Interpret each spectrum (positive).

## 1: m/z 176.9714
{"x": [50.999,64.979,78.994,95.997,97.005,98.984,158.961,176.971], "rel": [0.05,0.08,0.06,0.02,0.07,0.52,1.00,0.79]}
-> Tentatively Medronic acid, O=P(O)(O)CP(=O)(O)O (CH6O6P2, [M+H]+). Likely class: Organic phosphonic acids and derivatives. Estimated probability 0.65. Retention time: 492 s.
Chance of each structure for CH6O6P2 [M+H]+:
Medronic acid, O=P(O)(O)CP(=O)(O)O: 65%
not listed: 35%
Peak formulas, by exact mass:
176.971: CH7O6P2+ (precursor)
158.961: CH5O5P2+ loss of H2O
97.005: CH6O3P+ loss of HPO3

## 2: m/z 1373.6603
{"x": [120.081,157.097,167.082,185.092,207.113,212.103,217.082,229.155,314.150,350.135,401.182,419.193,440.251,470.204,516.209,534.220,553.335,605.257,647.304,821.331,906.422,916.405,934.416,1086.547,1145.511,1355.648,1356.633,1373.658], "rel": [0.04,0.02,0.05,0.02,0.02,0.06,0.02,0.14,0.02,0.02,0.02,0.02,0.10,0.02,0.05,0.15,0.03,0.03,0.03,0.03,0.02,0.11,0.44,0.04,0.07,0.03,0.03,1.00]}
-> Low-mass fragments fit 167.082 C8H11N2O2+, 157.097 C7H13N2O2+, 120.081 C8H10N+. Retention time: 489 s.

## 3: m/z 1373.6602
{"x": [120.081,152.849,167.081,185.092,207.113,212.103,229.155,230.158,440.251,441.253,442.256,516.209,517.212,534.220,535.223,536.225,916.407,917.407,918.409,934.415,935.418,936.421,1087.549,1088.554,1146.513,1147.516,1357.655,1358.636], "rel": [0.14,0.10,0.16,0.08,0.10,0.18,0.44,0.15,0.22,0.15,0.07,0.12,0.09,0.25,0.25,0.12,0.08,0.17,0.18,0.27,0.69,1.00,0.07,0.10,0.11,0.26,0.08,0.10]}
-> Low-mass fragments fit 167.081 C8H11N2O2+, 120.081 C8H10N+. Retention time: 486 s.

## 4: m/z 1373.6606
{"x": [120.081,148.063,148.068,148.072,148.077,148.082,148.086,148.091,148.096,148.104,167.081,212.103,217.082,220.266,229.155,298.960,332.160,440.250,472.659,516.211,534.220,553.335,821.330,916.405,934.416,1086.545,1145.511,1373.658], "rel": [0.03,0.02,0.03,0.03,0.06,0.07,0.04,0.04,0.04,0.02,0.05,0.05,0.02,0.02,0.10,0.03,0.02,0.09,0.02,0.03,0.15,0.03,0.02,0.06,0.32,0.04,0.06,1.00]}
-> Low-mass fragments fit 167.081 C8H11N2O2+, 120.081 C8H10N+. Retention time: 492 s.

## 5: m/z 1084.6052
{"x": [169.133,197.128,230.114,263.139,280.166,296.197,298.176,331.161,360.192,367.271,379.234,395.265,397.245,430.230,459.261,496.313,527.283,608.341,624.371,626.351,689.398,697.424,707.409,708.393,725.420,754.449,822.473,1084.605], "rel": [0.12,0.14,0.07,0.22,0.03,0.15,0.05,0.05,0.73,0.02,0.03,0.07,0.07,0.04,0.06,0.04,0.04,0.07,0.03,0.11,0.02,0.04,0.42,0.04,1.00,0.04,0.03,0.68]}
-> [M+H]+ of C52H81N11O14; a weak lead is CC(C)C(NC(=O)C(NC(=O)C1CCCN1C(=O)C(NC(=O)C(CCC(N)=O)NC(=O)C(N)C(C)O)C(C)O)C(C)C)C(=O)NC(C(=O)N1CCCC1C(=O)N1CCCC1C(=O)NC(Cc1ccccc1)C(=O)O)C(C)C or something close to it. Likely class: Carboxylic acids and derivatives. Estimated probability 0.51. Retention time: 492 s.
Chance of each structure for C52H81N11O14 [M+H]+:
CC(C)C(NC(=O)C(NC(=O)C1CCCN1C(=O)C(NC(=O)C(CCC(N)=O)NC(=O)C(N)C(C)O)C(C)O)C(C)C)C(=O)NC(C(=O)N1CCCC1C(=O)N1CCCC1C(=O)NC(Cc1ccccc1)C(=O)O)C(C)C: 15%
not listed: 85%
Peak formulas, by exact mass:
1084.605: C52H82N11O14+ (precursor)
331.161: C13H23N4O6+
298.176: C14H24N3O4+
296.197: C15H26N3O3+
263.139: C14H19N2O3+
230.114: C9H16N3O4+
197.128: C10H17N2O2+
169.133: C9H17N2O+

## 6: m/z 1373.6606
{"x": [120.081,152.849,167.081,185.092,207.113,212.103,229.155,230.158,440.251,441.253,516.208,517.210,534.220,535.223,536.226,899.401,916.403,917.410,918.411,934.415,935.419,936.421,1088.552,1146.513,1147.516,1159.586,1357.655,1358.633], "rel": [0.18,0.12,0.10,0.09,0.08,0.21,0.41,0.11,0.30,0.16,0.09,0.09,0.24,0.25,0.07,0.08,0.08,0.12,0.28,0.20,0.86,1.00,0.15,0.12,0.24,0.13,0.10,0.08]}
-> Low-mass fragments fit 167.081 C8H11N2O2+, 120.081 C8H10N+. Retention time: 490 s.

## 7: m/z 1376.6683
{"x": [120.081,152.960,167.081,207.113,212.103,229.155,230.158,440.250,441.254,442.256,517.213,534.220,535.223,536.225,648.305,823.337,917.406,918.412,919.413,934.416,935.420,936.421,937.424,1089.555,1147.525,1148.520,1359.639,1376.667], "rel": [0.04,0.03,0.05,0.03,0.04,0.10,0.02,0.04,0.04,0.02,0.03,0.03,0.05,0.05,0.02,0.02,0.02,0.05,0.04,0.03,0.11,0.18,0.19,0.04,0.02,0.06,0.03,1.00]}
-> Neutral losses: NH3 to 1359.639. Low-mass fragments fit 167.081 C8H11N2O2+, 120.081 C8H10N+. Retention time: 486 s.

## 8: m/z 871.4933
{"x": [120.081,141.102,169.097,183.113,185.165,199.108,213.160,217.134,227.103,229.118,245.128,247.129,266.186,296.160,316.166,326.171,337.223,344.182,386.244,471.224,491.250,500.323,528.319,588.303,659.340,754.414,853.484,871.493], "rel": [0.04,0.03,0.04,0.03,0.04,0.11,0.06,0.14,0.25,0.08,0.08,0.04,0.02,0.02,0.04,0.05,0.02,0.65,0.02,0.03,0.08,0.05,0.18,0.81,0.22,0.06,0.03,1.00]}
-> Likely formula C43H66N8O11 ([M+H]+, ion C43H67N8O11+). Estimated probability 0.82. Retention time: 488 s.
Peak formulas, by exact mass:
871.493: C43H67N8O11+ (precursor)
588.303: C29H42N5O8+
528.319: C28H42N5O5+
500.323: C27H42N5O4+
316.166: C17H22N3O3+
247.129: C10H19N2O5+
245.128: C14H17N2O2+
229.118: C10H17N2O4+
227.103: C10H15N2O4+
217.134: C13H17N2O+
213.160: C11H21N2O2+
199.108: C9H15N2O3+
185.165: C10H21N2O+
169.097: C8H13N2O2+
120.081: C8H10N+

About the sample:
Species: Escherichia coli
MS platform: Orbitrap Fusion Lumos
Preparation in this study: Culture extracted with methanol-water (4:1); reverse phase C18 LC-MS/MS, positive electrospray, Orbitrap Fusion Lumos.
Study design: Escherichia coli BL21(DE3) expressing a Bifidobacterium bile salt hydrolase is grown overnight with bile acids. Two sets were tested: unconjugated cholic and deoxycholic acid (CD) and conjugated taurocholic and glycocholic acid (TG). Untreated cultures and medium-only controls are included.
Strain: BL21(DE3)
Extract: methanol-water (4:1)
Material: bacterial culture
Genotype: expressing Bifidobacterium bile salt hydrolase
Treatment: untreated
Bile acid set: conjugated (TG)
Method: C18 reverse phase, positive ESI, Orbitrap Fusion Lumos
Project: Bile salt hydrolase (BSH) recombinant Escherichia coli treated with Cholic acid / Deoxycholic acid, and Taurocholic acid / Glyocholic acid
Keywords: Escherichia coli BL21 (DE3), Cholic Acid, Deoxycholic Acid, Taurochloric acid, Glyococholic acid, Bile salt hydrolase
Accession: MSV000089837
